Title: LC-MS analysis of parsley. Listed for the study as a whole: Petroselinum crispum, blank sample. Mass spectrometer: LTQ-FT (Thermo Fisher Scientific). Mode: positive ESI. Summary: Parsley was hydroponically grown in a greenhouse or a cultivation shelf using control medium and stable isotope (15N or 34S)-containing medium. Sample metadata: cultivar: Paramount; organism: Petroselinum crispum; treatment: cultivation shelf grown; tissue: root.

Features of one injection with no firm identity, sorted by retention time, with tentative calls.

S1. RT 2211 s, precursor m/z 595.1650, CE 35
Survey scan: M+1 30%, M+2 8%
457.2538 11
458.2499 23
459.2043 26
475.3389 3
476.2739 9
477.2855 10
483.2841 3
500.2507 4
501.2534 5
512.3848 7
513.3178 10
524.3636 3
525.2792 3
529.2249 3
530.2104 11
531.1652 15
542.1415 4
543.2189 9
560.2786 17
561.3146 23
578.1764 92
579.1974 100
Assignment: Tentative composition C27H31O15+. Much of the strong signal is not assigned to this ion.

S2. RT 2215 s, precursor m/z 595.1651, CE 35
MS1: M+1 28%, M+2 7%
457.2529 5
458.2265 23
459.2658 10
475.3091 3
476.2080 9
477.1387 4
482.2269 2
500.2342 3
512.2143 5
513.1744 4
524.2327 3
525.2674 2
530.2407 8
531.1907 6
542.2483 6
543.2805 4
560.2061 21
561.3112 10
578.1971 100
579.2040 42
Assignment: Tentative composition C27H31O15+. This scan alone may not settle the call. Much of the strong signal is not assigned to this ion.

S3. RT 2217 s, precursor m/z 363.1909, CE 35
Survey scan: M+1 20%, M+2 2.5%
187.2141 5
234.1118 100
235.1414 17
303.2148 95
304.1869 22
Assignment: Tentative composition C19H27N2O5+. Much of the strong signal is not assigned to this ion.

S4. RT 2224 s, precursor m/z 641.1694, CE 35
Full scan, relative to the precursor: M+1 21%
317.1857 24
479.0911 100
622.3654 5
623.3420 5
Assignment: Tentative composition C28H33O17+. This scan alone may not settle the call. Much of the strong signal is not assigned to this ion.

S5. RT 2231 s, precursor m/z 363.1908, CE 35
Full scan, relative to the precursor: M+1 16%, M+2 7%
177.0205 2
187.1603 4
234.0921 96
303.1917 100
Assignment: Formula candidates: C19H27N2O5+ 0.58. Top candidate: [M+H]+ of C19H26N2O5.

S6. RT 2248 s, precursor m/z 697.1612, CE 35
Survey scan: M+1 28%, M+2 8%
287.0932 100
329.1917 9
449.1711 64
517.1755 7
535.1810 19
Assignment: Tentative composition C30H33O19+. This scan alone may not settle the call.

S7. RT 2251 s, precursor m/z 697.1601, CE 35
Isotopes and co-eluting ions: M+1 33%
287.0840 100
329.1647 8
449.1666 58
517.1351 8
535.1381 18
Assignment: Tentative composition C30H33O19+. This scan alone may not settle the call.

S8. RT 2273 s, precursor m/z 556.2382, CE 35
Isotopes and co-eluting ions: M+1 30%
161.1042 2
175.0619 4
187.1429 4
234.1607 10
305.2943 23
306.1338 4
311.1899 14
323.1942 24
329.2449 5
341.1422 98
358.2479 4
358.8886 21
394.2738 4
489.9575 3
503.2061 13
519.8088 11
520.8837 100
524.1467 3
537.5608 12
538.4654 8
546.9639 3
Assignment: Tentative composition C26H38NO12+. Much of the strong signal is not assigned to this ion.

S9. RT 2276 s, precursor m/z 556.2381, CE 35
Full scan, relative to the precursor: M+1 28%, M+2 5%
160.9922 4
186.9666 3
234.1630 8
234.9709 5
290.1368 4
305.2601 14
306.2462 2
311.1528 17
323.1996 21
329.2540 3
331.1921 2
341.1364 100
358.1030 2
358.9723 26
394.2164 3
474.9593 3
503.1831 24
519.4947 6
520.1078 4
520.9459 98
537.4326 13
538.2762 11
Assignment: Tentative composition C26H38NO12+. Much of the strong signal is not assigned to this ion.

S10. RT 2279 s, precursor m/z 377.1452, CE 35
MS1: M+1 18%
243.1086 100 C9H15N4O4+
359.1729 17
Assignment: Tentative composition C17H21N4O6+.

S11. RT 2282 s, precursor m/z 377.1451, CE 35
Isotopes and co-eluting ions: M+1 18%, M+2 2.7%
243.0726 100 C8H11N4O5+
359.2235 16
Assignment: Tentatively Riboflavin, Cc1cc2nc3c(=O)[nH]c(=O)nc-3n(CC(O)C(O)C(O)CO)c2cc1C (C17H20N4O6, [M+H]+). This scan alone may not settle the call.
Chance of each structure for C17H20N4O6 [M+H]+: Riboflavin, Cc1cc2nc3c(=O)[nH]c(=O)nc-3n(CC(O)C(O)C(O)CO)c2cc1C, p=60% | not listed, p=40%

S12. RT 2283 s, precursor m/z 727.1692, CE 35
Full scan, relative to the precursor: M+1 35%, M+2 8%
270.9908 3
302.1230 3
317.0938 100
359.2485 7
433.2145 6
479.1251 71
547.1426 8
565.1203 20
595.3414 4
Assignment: Formula candidates: C35H37O13P2+ 0.30.

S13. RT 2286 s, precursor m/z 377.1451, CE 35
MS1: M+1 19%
243.0298 100 C13H7O5+
359.1863 15
Assignment: Tentatively Riboflavin, Cc1cc2nc3c(=O)[nH]c(=O)nc-3n(CC(O)C(O)C(O)CO)c2cc1C (C17H20N4O6, [M+H]+). This scan alone may not settle the call.
Chance of each structure for C17H20N4O6 [M+H]+: Riboflavin, Cc1cc2nc3c(=O)[nH]c(=O)nc-3n(CC(O)C(O)C(O)CO)c2cc1C, p=60% | not listed, p=40%

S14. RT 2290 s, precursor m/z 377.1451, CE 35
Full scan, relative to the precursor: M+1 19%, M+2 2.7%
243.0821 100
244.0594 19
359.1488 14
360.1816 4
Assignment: [M+H]+ of C17H20N4O6, probably Riboflavin, Cc1cc2nc3c(=O)[nH]c(=O)nc-3n(CC(O)C(O)C(O)CO)c2cc1C. Much of the strong signal is not assigned to this ion.

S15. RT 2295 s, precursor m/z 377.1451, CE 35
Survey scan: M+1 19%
243.1204 100 C10H17N3O4+•
244.1055 11 C10H16N2O5+•
359.2285 12
360.2629 2
Assignment: Tentative composition C17H21N4O6+. This scan alone may not settle the call.
Chance of each structure for C17H20N4O6 [M+H]+: Riboflavin, Cc1cc2nc3c(=O)[nH]c(=O)nc-3n(CC(O)C(O)C(O)CO)c2cc1C, p=21% | not listed, p=79%

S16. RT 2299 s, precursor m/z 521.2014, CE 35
161.0250 10
161.9808 14
163.1756 5
178.9879 5
273.0706 100
311.1432 6 C23H19O+
315.1198 15
323.1406 10
324.2802 4
325.0818 4
339.0510 4
341.0123 27
342.0589 27 C14H14O10+•
345.3964 26
358.9025 19
381.1161 6
473.4201 4
475.4670 5
484.9388 17
486.0590 14
498.7720 7
503.1890 55 C26H31O10+ (loss of H2O)
Assignment: Tentative composition C26H33O11+.

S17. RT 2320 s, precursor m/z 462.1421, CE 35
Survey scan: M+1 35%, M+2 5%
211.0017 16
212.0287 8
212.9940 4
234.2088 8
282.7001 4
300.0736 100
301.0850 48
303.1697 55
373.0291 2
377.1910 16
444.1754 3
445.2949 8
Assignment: Formula candidates: C21H27F2KN3O2S+ 0.16.

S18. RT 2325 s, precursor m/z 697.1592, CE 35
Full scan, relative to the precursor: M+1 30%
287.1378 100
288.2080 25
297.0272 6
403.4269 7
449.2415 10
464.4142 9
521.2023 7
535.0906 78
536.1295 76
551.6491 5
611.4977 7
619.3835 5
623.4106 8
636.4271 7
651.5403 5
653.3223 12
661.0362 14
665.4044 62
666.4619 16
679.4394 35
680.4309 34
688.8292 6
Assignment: Tentative composition C30H33O19+. This scan alone may not settle the call. Much of the strong signal is not assigned to this ion.

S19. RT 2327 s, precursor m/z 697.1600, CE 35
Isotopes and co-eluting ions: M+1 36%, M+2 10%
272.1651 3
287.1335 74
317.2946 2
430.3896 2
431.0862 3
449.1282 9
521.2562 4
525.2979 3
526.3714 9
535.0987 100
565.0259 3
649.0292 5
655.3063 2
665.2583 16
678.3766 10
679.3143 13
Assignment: Tentative composition C30H33O19+. This scan alone may not settle the call. Much of the strong signal is not assigned to this ion.

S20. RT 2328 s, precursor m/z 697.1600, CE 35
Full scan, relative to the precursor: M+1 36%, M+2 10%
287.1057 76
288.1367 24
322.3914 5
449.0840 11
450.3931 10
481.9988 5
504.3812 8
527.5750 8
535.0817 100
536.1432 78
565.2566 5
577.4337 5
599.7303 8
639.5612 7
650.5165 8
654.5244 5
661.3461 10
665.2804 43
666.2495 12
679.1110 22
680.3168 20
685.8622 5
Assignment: Tentative composition C30H33O19+. This scan alone may not settle the call. Much of the strong signal is not assigned to this ion.

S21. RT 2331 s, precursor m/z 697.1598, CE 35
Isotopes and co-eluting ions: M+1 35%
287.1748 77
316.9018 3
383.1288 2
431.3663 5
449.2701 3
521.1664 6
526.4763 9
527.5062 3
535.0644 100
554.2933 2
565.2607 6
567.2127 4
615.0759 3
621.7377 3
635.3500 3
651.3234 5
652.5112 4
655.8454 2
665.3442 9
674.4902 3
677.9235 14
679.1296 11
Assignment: Tentative composition C30H33O19+. This scan alone may not settle the call. Much of the strong signal is not assigned to this ion.

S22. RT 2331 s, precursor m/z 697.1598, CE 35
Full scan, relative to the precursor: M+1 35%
287.1422 78 C21H19O+
288.1155 10 C20H16O2+•
323.2567 7
413.3295 6
449.3084 7
450.1550 6
521.2407 11
522.6243 6
535.0878 100 C27H19O12+
536.1489 34
556.1348 6
565.2267 12
577.0530 16
631.6437 6
636.3267 8
644.8569 15
661.3792 8
664.8820 10
665.5450 7
666.6643 10
679.4089 33
680.1763 7
Assignment: Tentative composition C30H33O19+. This scan alone may not settle the call.
